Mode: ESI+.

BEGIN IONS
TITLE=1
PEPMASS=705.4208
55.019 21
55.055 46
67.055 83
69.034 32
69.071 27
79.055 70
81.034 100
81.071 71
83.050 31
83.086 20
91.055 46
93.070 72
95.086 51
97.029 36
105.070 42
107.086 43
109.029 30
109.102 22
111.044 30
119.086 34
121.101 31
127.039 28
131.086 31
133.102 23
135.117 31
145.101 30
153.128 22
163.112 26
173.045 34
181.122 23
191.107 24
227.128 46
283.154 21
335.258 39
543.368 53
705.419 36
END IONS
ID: Precursor loses C6H10O5 to 543.368. Fragments with one fitting formula: 163.112 C11H15O+, 153.128 C10H17O+, 145.101 C11H13+, 135.117 C10H15+, 133.102 C10H13+, 131.086 C10H11+, 127.039 C6H7O3+, 121.101 C9H13+, 119.086 C9H11+, 111.044 C6H7O2+, 109.102 C8H13+, 109.029 C6H5O2+, 107.086 C8H11+, 105.070 C8H9+, 97.029 C5H5O2+, 95.086 C7H11+, 93.070 C7H9+, 91.055 C7H7+, 83.086 C6H11+, 83.050 C5H7O+, 81.071 C6H9+, 81.034 C5H5O+, 79.055 C6H7+. Possible markers: 91.055 (benzyl or tropylium). Formula: undetermined. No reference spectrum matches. Collision energy 27.5.

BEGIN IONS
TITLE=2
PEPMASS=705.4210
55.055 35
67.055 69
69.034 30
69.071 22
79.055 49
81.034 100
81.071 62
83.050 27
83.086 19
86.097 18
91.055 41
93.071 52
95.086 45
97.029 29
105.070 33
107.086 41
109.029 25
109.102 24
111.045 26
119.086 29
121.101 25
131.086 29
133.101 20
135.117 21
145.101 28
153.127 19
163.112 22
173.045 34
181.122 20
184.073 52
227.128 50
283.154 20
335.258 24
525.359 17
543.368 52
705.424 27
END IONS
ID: Precursor loses C6H10O5 to 543.368, C6H12O6 to 525.359. Fragments with one fitting formula: 163.112 C11H15O+, 153.127 C10H17O+, 145.101 C11H13+, 135.117 C10H15+, 133.101 C10H13+, 131.086 C10H11+, 121.101 C9H13+, 119.086 C9H11+, 111.045 C6H7O2+, 109.102 C8H13+, 109.029 C6H5O2+, 107.086 C8H11+, 105.070 C8H9+, 97.029 C5H5O2+, 95.086 C7H11+, 93.071 C7H9+, 91.055 C7H7+, 86.097 C5H12N+, 83.086 C6H11+, 83.050 C5H7O+, 81.071 C6H9+, 81.034 C5H5O+, 79.055 C6H7+. Possible markers: 91.055 (benzyl or tropylium). Formula: undetermined. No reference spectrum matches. Collision energy 27.5.

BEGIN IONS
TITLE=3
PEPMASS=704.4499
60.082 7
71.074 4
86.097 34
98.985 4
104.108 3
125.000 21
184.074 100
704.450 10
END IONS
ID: Tentatively the lipid PC 28:3;O2 (C36H66NO10P, [M+H]+). (p = 0.66). Collision energy 27.5.
Peaks: 60.082 = C3H10N+ | 86.097 = C5H12N+ | 125.000 = C2H6O4P+ | 184.074 = C5H15NO4P+ | 704.450 = C36H67NO10P+ (precursor)

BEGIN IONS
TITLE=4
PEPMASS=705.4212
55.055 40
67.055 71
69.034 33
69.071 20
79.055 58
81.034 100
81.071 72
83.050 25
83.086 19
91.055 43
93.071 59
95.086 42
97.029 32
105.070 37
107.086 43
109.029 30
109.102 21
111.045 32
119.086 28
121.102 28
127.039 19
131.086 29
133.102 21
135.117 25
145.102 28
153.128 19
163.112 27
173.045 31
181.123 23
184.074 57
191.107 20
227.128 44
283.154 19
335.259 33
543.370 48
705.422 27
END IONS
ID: Precursor loses C6H10O5 to 543.370. Fragments with one fitting formula: 163.112 C11H15O+, 153.128 C10H17O+, 145.102 C11H13+, 135.117 C10H15+, 133.102 C10H13+, 131.086 C10H11+, 127.039 C6H7O3+, 121.102 C9H13+, 119.086 C9H11+, 111.045 C6H7O2+, 109.102 C8H13+, 109.029 C6H5O2+, 107.086 C8H11+, 105.070 C8H9+, 97.029 C5H5O2+, 95.086 C7H11+, 93.071 C7H9+, 91.055 C7H7+, 83.086 C6H11+, 83.050 C5H7O+, 81.034 C5H5O+, 79.055 C6H7+. Possible markers: 91.055 (benzyl or tropylium). Formula: undetermined. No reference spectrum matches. Collision energy 27.5.

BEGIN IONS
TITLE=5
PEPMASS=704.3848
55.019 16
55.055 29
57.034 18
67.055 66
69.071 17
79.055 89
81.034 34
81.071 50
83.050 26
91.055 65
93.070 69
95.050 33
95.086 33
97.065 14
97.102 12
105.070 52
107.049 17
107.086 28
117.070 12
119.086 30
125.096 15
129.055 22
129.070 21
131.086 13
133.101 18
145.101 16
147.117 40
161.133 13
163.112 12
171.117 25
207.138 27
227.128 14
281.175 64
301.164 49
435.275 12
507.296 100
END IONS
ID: Ion C34H58NO14+, likely [M+NH4]+ of C34H54O14; structure open. (p = 0.84). Collision energy 27.5.
Peaks: 55.019 = C3H3O+ | 55.055 = C4H7+ | 57.034 = C3H5O+ | 67.055 = C5H7+ | 69.071 = C5H9+ | 79.055 = C6H7+ | 81.034 = C5H5O+ | 81.071 = C6H9+ | 83.050 = C5H7O+ | 91.055 = C7H7+ | 93.070 = C7H9+ | 95.050 = C6H7O+ | 95.086 = C7H11+ | 97.065 = C6H9O+ | 97.102 = C7H13+ | 105.070 = C8H9+ | 107.049 = C7H7O+ | 107.086 = C8H11+ | 117.070 = C9H9+ | 119.086 = C9H11+ | 125.096 = C8H13O+ | 129.055 = C6H9O3+ | 129.070 = C10H9+ | 131.086 = C10H11+ | 133.101 = C10H13+ | 145.101 = C11H13+ | 147.117 = C11H15+ | 161.133 = C12H17+ | 163.112 = C11H15O+ | 171.117 = C13H15+ | 207.138 = C13H19O2+ | 227.128 = C12H19O4+ | 281.175 = C16H25O4+ | 301.164 = C15H25O6+ | 435.275 = C25H39O6+ | 507.296 = C28H43O8+

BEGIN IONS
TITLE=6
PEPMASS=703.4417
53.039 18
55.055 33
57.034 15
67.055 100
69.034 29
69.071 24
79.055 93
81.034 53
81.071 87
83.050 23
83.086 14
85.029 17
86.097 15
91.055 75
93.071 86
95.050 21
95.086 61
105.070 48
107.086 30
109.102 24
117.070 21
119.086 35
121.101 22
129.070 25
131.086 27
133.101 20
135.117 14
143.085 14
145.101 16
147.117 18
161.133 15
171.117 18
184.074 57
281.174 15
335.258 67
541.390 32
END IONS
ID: Precursor loses C6H10O5 to 541.390. Fragments with one fitting formula: 171.117 C13H15+, 161.133 C12H17+, 147.117 C11H15+, 145.101 C11H13+, 143.085 C11H11+, 135.117 C10H15+, 133.101 C10H13+, 131.086 C10H11+, 129.070 C10H9+, 121.101 C9H13+, 119.086 C9H11+, 117.070 C9H9+, 109.102 C8H13+, 107.086 C8H11+, 105.070 C8H9+, 95.086 C7H11+, 95.050 C6H7O+, 93.071 C7H9+, 91.055 C7H7+, 86.097 C5H12N+, 85.029 C4H5O2+, 83.086 C6H11+, 83.050 C5H7O+, 81.071 C6H9+, 79.055 C6H7+. Possible markers: 91.055 (benzyl or tropylium). Formula: undetermined. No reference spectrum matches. Collision energy 27.5.

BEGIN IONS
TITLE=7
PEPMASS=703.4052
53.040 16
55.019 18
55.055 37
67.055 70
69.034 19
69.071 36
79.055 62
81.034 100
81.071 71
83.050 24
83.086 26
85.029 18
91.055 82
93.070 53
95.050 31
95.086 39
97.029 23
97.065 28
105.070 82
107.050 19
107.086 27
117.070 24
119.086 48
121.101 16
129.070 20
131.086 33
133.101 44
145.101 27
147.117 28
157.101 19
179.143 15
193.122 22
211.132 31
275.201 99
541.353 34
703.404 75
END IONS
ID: Precursor loses C6H10O5 to 541.353. Tentative formulas, best first: C39H59O11+ (score 0.56, explains 81%). The first would be C39H58O11 as [M+H]+. Under C39H59O11+: peaks explained: 541.353 C33H49O6+, 275.201 C18H27O2+, 211.132 C12H19O3+, 193.122 C12H17O2+, 179.143 C12H19O+, 157.101 C12H13+, 147.117 C11H15+, 145.101 C11H13+, 133.101 C10H13+, 131.086 C10H11+, 129.070 C10H9+, 121.101 C9H13+, 119.086 C9H11+, 117.070 C9H9+, 107.086 C8H11+, 107.050 C7H7O+, 105.070 C8H9+, 97.065 C6H9O+, 97.029 C5H5O2+, 95.086 C7H11+, 95.050 C6H7O+, 93.070 C7H9+, 91.055 C7H7+, 85.029 C4H5O2+, 83.086 C6H11+, 83.050 C5H7O+, 81.071 C6H9+, 81.034 C5H5O+, 79.055 C6H7+, 69.071 C5H9+, 69.034 C4H5O+, 67.055 C5H7+, 55.055 C4H7+, 55.019 C3H3O+, 53.040 C4H5+. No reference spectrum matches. Collision energy 27.5.

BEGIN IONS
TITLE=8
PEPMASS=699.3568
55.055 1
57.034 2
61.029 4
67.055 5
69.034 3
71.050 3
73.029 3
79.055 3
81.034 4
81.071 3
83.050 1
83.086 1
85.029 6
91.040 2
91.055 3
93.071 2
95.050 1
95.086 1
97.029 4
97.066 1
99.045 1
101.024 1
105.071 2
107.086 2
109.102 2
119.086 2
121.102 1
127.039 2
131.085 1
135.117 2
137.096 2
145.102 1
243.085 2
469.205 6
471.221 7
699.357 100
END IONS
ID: Tentative composition C33H56NaO14+. (p = 0.63). Collision energy 27.5.
Peaks: 55.055 = C4H7+ | 57.034 = C3H5O+ | 61.029 = C2H5O2+ | 67.055 = C5H7+ | 69.034 = C4H5O+ | 71.050 = C4H7O+ | 73.029 = C3H5O2+ | 79.055 = C6H7+ | 81.034 = C5H5O+ | 81.071 = C6H9+ | 83.050 = C5H7O+ | 83.086 = C6H11+ | 85.029 = C4H5O2+ | 91.040 = C3H7O3+ | 91.055 = C7H7+ | 93.071 = C7H9+ | 95.050 = C6H7O+ | 95.086 = C7H11+ | 97.029 = C5H5O2+ | 97.066 = C6H9O+ | 99.045 = C5H7O2+ | 101.024 = C4H5O3+ | 105.071 = C8H9+ | 107.086 = C8H11+ | 109.102 = C8H13+ | 119.086 = C9H11+ | 121.102 = C9H13+ | 127.039 = C6H7O3+ | 131.085 = C10H11+ | 135.117 = C10H15+ | 137.096 = C9H13O+ | 145.102 = C11H13+ | 243.085 = C9H16NaO6+ | 469.205 = C21H34NaO10+ | 471.221 = C21H36NaO10+ | 699.357 = C33H56NaO14+ (precursor)

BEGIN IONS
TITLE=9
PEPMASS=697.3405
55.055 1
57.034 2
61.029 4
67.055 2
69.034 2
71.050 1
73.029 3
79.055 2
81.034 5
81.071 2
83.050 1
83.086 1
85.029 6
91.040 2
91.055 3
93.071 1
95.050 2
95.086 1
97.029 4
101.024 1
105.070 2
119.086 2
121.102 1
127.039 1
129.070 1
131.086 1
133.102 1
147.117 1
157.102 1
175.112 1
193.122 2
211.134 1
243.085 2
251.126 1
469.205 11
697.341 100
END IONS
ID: Tentatively the lipid MGDG 24:4;O4 (C33H54O14, [M+Na]+). (p = 0.52). Collision energy 27.5.
Peaks: 55.055 = C4H7+ | 57.034 = C3H5O+ | 61.029 = C2H5O2+ | 67.055 = C5H7+ | 69.034 = C4H5O+ | 71.050 = C4H7O+ | 73.029 = C3H5O2+ | 79.055 = C6H7+ | 81.034 = C5H5O+ | 81.071 = C6H9+ | 83.050 = C5H7O+ | 83.086 = C6H11+ | 85.029 = C4H5O2+ | 91.040 = C3H7O3+ | 91.055 = C7H7+ | 93.071 = C7H9+ | 95.050 = C6H7O+ | 95.086 = C7H11+ | 97.029 = C5H5O2+ | 101.024 = C4H5O3+ | 105.070 = C8H9+ | 119.086 = C9H11+ | 121.102 = C9H13+ | 127.039 = C6H7O3+ | 129.070 = C10H9+ | 131.086 = C10H11+ | 133.102 = C10H13+ | 147.117 = C11H15+ | 157.102 = C12H13+ | 175.112 = C12H15O+ | 193.122 = C12H17O2+ | 211.134 = C12H19O3+ | 243.085 = C9H16NaO6+ | 251.126 = C12H20NaO4+ | 469.205 = C21H34NaO10+ | 697.341 = C33H54NaO14+ (precursor)

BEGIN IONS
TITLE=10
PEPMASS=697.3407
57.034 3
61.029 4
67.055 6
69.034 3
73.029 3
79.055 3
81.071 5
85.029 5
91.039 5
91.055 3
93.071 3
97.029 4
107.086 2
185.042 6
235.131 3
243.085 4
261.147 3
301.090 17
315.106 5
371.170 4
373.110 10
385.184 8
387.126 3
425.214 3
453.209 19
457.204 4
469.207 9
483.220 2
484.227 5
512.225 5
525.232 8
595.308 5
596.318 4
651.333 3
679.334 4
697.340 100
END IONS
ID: Tentative composition C33H54NaO14+. (p = 0.63). Collision energy 27.5.
Peaks: 57.034 = C3H5O+ | 61.029 = C2H5O2+ | 67.055 = C5H7+ | 69.034 = C4H5O+ | 73.029 = C3H5O2+ | 79.055 = C6H7+ | 81.071 = C6H9+ | 85.029 = C4H5O2+ | 91.039 = C3H7O3+ | 91.055 = C7H7+ | 93.071 = C7H9+ | 97.029 = C5H5O2+ | 107.086 = C8H11+ | 185.042 = C6H10NaO5+ | 235.131 = C12H20NaO3+ | 243.085 = C9H16NaO6+ | 261.147 = C14H22NaO3+ | 301.090 = C11H18NaO8+ | 315.106 = C12H20NaO8+ | 373.110 = C14H22NaO10+ | 385.184 = C17H30NaO8+ | 387.126 = C15H24NaO10+ | 425.214 = C20H34NaO8+ | 453.209 = C21H34NaO9+ | 457.204 = C20H34NaO10+ | 483.220 = C22H36NaO10+ | 525.232 = C24H38NaO11+ | 595.308 = C29H48NaO11+ | 596.318 = C29H49NaO11+• | 697.340 = C33H54NaO14+ (precursor)

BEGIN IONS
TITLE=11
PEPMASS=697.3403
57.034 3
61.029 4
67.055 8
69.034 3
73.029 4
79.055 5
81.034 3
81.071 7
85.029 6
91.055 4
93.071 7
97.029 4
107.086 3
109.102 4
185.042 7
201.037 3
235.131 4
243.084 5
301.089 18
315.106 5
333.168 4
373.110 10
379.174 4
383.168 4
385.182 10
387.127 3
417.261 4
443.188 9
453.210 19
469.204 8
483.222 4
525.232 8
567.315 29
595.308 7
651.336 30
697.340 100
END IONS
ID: Tentative composition C33H54NaO14+. (p = 0.63). Collision energy 27.5.
Peaks: 57.034 = C3H5O+ | 61.029 = C2H5O2+ | 67.055 = C5H7+ | 69.034 = C4H5O+ | 73.029 = C3H5O2+ | 79.055 = C6H7+ | 81.034 = C5H5O+ | 81.071 = C6H9+ | 85.029 = C4H5O2+ | 91.055 = C7H7+ | 93.071 = C7H9+ | 97.029 = C5H5O2+ | 107.086 = C8H11+ | 109.102 = C8H13+ | 185.042 = C6H10NaO5+ | 201.037 = C6H10NaO6+ | 235.131 = C12H20NaO3+ | 243.084 = C9H16NaO6+ | 301.089 = C11H18NaO8+ | 315.106 = C12H20NaO8+ | 333.168 = C17H26NaO5+ | 379.174 = C18H28NaO7+ | 383.168 = C17H28NaO8+ | 387.127 = C15H24NaO10+ | 417.261 = C23H38NaO5+ | 443.188 = C19H32NaO10+ | 453.210 = C21H34NaO9+ | 469.204 = C21H34NaO10+ | 525.232 = C24H38NaO11+ | 567.315 = C28H48NaO10+ | 595.308 = C29H48NaO11+ | 651.336 = C32H52NaO12+ (CH2O2 lost) | 697.340 = C33H54NaO14+ (precursor)

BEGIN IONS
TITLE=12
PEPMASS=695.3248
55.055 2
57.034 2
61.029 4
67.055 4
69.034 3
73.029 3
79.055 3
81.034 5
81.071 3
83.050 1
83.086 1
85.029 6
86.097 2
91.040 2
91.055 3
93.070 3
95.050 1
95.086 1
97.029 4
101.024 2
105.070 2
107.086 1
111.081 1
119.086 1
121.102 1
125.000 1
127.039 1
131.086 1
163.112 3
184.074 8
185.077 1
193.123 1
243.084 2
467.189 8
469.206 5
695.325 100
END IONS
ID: Fragments with one fitting formula: 163.112 C11H15O+, 131.086 C10H11+, 127.039 C6H7O3+, 121.102 C9H13+, 119.086 C9H11+, 111.081 C7H11O+, 107.086 C8H11+, 105.070 C8H9+, 101.024 C4H5O3+, 97.029 C5H5O2+, 95.086 C7H11+, 95.050 C6H7O+, 93.070 C7H9+, 91.055 C7H7+, 91.040 C3H7O3+, 86.097 C5H12N+, 85.029 C4H5O2+, 83.050 C5H7O+, 81.071 C6H9+, 81.034 C5H5O+. Possible markers: 91.055 (benzyl or tropylium). Formula: undetermined. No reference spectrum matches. Collision energy 27.5.

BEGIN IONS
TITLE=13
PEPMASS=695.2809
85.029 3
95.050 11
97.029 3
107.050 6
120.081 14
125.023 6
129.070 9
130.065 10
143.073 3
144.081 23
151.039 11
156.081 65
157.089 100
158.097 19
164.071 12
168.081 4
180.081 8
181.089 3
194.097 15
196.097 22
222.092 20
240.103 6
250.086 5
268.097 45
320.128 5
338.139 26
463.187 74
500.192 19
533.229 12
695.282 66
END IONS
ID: Precursor loses C6H10O5 to 533.229. Fragments with one fitting formula: 158.097 C11H12N+, 156.081 C11H10N+, 144.081 C10H10N+, 130.065 C9H8N+, 129.070 C10H9+, 125.023 C6H5O3+, 120.081 C8H10N+, 107.050 C7H7O+, 95.050 C6H7O+. Tentative formulas, best first: C36H43N2O12+ (score 0.22, explains 100%). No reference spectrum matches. Collision energy 27.5.

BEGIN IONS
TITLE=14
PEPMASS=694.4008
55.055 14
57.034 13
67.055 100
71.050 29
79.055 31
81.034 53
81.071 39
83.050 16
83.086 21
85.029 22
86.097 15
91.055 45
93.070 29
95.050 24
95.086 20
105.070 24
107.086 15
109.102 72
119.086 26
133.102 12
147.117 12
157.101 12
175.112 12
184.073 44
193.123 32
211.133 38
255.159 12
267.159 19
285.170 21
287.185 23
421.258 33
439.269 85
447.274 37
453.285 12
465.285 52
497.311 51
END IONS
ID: Fragments with one fitting formula: 157.101 C12H13+, 147.117 C11H15+, 133.102 C10H13+, 119.086 C9H11+, 109.102 C8H13+, 107.086 C8H11+, 105.070 C8H9+, 95.086 C7H11+, 95.050 C6H7O+, 93.070 C7H9+, 91.055 C7H7+, 86.097 C5H12N+, 85.029 C4H5O2+, 83.086 C6H11+, 83.050 C5H7O+, 81.071 C6H9+, 81.034 C5H5O+, 79.055 C6H7+. Possible markers: 91.055 (benzyl or tropylium). Formula: undetermined. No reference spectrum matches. Collision energy 27.5.

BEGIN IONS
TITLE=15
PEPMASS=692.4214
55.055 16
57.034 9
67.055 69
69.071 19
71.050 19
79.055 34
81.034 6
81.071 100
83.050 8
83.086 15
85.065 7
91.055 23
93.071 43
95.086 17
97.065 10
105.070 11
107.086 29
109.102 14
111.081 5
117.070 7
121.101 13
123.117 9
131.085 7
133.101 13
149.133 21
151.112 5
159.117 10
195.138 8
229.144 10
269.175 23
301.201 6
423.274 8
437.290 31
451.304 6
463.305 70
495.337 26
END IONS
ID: Tentative composition C34H62NO13+. (p = 0.63). Collision energy 27.5.
Peaks: 55.055 = C4H7+ | 57.034 = C3H5O+ | 67.055 = C5H7+ | 69.071 = C5H9+ | 71.050 = C4H7O+ | 79.055 = C6H7+ | 81.034 = C5H5O+ | 81.071 = C6H9+ | 83.050 = C5H7O+ | 83.086 = C6H11+ | 85.065 = C5H9O+ | 91.055 = C7H7+ | 93.071 = C7H9+ | 95.086 = C7H11+ | 97.065 = C6H9O+ | 105.070 = C8H9+ | 107.086 = C8H11+ | 109.102 = C8H13+ | 111.081 = C7H11O+ | 117.070 = C9H9+ | 121.101 = C9H13+ | 123.117 = C9H15+ | 131.085 = C10H11+ | 133.101 = C10H13+ | 149.133 = C11H17+ | 151.112 = C10H15O+ | 159.117 = C12H15+ | 195.138 = C12H19O2+ | 229.144 = C12H21O4+ | 269.175 = C15H25O4+ | 301.201 = C16H29O5+ | 423.274 = C24H39O6+ | 437.290 = C25H41O6+ | 495.337 = C31H45NO4+•

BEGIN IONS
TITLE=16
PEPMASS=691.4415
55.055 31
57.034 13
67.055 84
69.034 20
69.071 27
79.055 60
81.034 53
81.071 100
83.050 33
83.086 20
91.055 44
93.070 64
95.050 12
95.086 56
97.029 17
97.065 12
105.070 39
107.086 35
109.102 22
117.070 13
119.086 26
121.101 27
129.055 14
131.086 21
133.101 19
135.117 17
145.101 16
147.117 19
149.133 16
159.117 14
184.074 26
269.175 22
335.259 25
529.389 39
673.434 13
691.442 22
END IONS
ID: Tentative composition C39H63O10+. (p = 0.56). Collision energy 27.5.
Peaks: 55.055 = C4H7+ | 57.034 = C3H5O+ | 67.055 = C5H7+ | 69.034 = C4H5O+ | 69.071 = C5H9+ | 79.055 = C6H7+ | 81.034 = C5H5O+ | 81.071 = C6H9+ | 83.050 = C5H7O+ | 83.086 = C6H11+ | 91.055 = C7H7+ | 93.070 = C7H9+ | 95.050 = C6H7O+ | 95.086 = C7H11+ | 97.029 = C5H5O2+ | 97.065 = C6H9O+ | 105.070 = C8H9+ | 107.086 = C8H11+ | 109.102 = C8H13+ | 117.070 = C9H9+ | 119.086 = C9H11+ | 121.101 = C9H13+ | 129.055 = C6H9O3+ | 131.086 = C10H11+ | 133.101 = C10H13+ | 135.117 = C10H15+ | 145.101 = C11H13+ | 147.117 = C11H15+ | 149.133 = C11H17+ | 159.117 = C12H15+ | 184.074 = C9H12O4+• | 269.175 = C15H25O4+ | 335.259 = C21H35O3+ | 529.389 = C33H53O5+ | 673.434 = C39H61O9+ (H2O lost) | 691.442 = C39H63O10+ (precursor)

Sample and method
Study organism: Nyssa sinensis
MS platform: Q Exactive
Project: Reference metabolome of Nyssa sinensis, several tissues, redundant spectra removed
